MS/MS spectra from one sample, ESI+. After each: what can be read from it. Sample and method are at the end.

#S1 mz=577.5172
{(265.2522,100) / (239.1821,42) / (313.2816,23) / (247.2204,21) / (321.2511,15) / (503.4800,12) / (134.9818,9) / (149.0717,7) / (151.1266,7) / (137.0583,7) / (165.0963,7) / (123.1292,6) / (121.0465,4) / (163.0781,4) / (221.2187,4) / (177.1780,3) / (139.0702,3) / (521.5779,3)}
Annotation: Tentative composition C37H69O4+. It comes off at 23.2 min.

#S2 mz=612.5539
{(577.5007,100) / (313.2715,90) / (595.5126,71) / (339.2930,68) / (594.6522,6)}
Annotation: Tentative composition C37H74NO5+. It comes off at 23.2 min.

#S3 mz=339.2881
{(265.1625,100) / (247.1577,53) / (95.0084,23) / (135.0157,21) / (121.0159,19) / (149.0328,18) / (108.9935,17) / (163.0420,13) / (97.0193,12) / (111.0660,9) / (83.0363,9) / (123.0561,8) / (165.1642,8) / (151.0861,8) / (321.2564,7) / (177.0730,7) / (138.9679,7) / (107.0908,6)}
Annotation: The ion is C21H39O3+. This scan alone may not settle the call. Much of the strong signal is not assigned to this ion. It comes off at 23.3 min.

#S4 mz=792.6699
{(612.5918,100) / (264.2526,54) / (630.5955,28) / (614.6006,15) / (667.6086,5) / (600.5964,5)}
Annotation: Probably HexCer 42:2;O2, C48H91NO8, as [M+H-H2O]+. This scan alone may not settle the call. It comes off at 23.5 min.
Assigned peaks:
  m/z 612.5918 C38H78NO4+
  m/z 614.6006 C42H78O2+•
  m/z 630.5955 C45H76N+

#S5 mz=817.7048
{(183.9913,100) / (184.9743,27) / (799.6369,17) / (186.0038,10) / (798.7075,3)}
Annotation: Tentatively the lipid SM 42:1;O2 (C47H95N2O6P, [M+H]+). The selected precursor is its M+2 isotope peak. It comes off at 23.5 min.

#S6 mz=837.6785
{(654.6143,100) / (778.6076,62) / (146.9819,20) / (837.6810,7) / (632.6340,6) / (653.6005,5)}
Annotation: Probably SM 42:1;O2, C47H95N2O6P, as [M+Na]+. It comes off at 23.5 min.
Assigned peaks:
  m/z 146.9819 C2H5NaO4P+
  m/z 632.6340 C42H82NO2+
  m/z 654.6143 C42H81NNaO2+
  m/z 778.6076 C44H86NNaO6P+ (loss of C3H9N)
  m/z 837.6810 C47H95N2NaO6P+ precursor

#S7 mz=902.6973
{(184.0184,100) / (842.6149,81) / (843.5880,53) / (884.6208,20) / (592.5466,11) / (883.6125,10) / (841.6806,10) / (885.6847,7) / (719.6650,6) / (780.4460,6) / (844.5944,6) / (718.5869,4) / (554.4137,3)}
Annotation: Tentative composition C54H97NO7P+. This scan alone may not settle the call. It comes off at 23.6 min.

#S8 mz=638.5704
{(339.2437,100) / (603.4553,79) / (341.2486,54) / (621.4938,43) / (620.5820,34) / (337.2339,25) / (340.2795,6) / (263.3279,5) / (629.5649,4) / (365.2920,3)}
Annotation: The ion is C39H76NO5+. This scan alone may not settle the call. It comes off at 23.6 min.

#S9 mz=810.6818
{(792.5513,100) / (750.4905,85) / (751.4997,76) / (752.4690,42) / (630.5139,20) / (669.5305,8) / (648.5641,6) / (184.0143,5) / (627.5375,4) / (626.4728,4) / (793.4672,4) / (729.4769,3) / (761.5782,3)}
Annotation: Tentative composition C48H92NO8+. This scan alone may not settle the call. Much of the strong signal is not assigned to this ion. It comes off at 23.6 min.

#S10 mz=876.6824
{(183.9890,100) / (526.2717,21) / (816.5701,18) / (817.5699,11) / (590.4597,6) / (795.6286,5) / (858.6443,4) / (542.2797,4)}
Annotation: Tentative composition C52H95NO7P+. This scan alone may not settle the call. It comes off at 23.7 min.

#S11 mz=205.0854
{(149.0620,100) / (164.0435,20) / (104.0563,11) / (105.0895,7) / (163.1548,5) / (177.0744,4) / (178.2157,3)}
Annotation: Tentative composition C12H13O3+. This scan alone may not settle the call. Much of the strong signal is not assigned to this ion. It comes off at 23.7 min.

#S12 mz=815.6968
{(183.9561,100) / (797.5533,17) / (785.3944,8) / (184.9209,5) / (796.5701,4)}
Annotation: Tentative composition C47H96N2O6P+. This scan alone may not settle the call. It comes off at 23.7 min.

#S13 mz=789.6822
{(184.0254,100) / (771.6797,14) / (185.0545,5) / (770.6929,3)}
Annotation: Tentative composition C45H94N2O6P+. This scan alone may not settle the call. It comes off at 23.8 min.

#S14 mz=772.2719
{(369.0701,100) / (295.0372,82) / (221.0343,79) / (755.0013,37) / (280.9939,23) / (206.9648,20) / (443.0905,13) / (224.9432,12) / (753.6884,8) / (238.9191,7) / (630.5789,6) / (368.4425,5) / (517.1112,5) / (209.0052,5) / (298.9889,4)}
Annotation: Reads as siloxane background ion. This scan alone may not settle the call. It comes off at 23.8 min.

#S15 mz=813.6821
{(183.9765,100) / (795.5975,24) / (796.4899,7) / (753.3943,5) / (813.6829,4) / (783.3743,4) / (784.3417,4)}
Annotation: The ion is C47H94N2O6P+. This scan alone may not settle the call. It comes off at 23.8 min.

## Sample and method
Instrument: LTQ Velos ETD
Method: LC-MS/MS lipidomics positive mode
Run type: pooled QC
Title: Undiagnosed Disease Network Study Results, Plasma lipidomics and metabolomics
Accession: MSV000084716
